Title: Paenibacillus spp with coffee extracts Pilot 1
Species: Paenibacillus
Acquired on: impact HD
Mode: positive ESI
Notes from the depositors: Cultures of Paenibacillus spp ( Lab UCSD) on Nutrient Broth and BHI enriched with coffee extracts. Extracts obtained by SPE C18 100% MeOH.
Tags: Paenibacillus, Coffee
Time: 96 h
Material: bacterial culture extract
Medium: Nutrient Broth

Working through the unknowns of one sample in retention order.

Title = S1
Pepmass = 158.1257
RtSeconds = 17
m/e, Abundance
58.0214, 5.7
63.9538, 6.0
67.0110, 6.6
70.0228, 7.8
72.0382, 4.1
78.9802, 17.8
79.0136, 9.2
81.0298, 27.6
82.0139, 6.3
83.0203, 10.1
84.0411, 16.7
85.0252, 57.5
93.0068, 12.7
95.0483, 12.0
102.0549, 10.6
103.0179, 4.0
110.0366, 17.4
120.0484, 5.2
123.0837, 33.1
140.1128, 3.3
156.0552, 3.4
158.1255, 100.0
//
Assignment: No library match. No confident formula.

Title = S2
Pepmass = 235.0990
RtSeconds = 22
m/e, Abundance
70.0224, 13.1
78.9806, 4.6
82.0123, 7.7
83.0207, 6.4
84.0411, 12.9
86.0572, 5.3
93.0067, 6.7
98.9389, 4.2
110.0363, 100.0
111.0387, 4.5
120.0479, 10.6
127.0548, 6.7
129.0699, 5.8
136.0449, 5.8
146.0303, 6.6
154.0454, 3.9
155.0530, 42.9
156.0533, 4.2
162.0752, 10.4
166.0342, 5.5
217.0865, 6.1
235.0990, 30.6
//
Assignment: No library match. No confident formula. Low-mass fragments fit 129.0699 C10H9+, 127.0548 C10H7+.

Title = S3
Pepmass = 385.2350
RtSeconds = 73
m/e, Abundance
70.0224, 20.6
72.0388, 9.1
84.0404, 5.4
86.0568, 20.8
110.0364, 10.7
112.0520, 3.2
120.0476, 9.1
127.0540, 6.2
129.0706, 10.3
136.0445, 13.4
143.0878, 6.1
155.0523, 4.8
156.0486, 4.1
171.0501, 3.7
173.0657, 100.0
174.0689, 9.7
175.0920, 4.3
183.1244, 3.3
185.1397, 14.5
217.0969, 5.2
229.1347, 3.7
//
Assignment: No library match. No confident formula. Low-mass fragments fit 129.0706 C10H9+, 127.0540 C10H7+.

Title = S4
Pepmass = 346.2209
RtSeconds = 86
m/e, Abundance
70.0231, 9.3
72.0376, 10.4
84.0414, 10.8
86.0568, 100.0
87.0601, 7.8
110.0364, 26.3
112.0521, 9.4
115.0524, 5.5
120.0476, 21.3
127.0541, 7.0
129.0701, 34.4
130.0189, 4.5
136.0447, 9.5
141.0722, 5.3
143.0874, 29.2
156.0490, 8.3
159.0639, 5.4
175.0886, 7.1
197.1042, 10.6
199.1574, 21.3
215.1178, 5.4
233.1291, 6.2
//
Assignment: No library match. No confident formula. Low-mass fragments fit 129.0701 C10H9+, 127.0541 C10H7+.

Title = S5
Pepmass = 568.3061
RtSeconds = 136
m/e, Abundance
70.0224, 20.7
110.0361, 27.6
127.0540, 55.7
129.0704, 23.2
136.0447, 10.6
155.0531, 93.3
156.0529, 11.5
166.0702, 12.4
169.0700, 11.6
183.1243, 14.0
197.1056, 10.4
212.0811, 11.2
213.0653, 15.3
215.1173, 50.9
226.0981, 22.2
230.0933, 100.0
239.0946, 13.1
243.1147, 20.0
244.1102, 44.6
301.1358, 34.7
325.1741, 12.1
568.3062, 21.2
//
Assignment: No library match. No confident formula. Low-mass fragments fit 129.0704 C10H9+, 127.0540 C10H7+.

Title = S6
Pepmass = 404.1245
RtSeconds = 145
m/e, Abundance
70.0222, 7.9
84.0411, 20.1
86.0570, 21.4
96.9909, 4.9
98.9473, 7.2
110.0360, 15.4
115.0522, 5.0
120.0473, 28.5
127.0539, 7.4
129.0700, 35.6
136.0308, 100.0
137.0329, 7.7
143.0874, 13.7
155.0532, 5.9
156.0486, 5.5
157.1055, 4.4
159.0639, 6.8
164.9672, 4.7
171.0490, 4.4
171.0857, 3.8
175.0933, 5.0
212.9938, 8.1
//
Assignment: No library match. No confident formula. Low-mass fragments fit 129.0700 C10H9+, 127.0539 C10H7+.

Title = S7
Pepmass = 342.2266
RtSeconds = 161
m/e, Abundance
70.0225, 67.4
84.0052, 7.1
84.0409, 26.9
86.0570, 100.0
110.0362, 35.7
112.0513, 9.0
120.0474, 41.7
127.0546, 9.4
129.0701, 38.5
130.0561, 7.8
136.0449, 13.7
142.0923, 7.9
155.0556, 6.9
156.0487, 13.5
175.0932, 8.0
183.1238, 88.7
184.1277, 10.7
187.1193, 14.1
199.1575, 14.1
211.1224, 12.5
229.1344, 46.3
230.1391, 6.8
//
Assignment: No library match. No confident formula. Low-mass fragments fit 129.0701 C10H9+, 127.0546 C10H7+.

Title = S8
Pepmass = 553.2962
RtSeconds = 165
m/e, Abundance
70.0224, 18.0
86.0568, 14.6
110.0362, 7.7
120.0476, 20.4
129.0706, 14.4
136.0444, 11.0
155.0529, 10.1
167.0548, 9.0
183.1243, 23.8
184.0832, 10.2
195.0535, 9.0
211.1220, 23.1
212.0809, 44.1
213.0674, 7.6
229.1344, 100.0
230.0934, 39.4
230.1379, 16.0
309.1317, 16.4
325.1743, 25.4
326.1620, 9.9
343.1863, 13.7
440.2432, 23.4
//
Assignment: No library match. No confident formula. Low-mass fragments fit 129.0706 C10H9+.
